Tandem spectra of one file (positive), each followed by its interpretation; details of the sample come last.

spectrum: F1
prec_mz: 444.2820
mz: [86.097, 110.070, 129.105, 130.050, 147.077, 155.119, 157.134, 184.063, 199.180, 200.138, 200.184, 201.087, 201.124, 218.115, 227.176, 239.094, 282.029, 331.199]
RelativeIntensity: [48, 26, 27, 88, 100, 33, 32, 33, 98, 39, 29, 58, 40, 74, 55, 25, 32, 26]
Fragments with one fitting formula: 130.050 C5H8NO3+, 86.097 C5H12N+. Commonly read as 86.097 (leucine or isoleucine immonium), though other structures fit. No formula scored well. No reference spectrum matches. Retention 1.9 min.

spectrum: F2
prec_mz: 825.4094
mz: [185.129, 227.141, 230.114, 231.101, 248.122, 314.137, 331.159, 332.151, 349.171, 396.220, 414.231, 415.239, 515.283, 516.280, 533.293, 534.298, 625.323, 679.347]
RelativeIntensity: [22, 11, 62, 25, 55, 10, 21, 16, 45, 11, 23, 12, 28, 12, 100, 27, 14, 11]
Neutral losses: C6H10O4 to 679.347. No formula scored well. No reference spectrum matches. Retention 2.0 min.

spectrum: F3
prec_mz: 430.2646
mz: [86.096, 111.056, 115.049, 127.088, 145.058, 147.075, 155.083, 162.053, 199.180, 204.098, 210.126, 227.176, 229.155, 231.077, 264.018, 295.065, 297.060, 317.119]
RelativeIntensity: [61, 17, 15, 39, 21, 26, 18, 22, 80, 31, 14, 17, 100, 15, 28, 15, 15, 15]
Fragments with one fitting formula: 147.075 C5H11N2O3+, 127.088 C6H11N2O+, 111.056 C5H7N2O+, 86.096 C5H12N+. Commonly read as 86.096 (leucine or isoleucine immonium), though other structures fit. No formula scored well. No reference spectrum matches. Retention 1.9 min.

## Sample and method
Sample origin: Mus musculus
Acquired on: maXis
Run details: treatment stage: Post-treatment; treatment: pHMO in drinking water; method: C18 reverse phase, positive ESI LC-MS/MS; time: day after treatment: d14; material: feces
MassIVE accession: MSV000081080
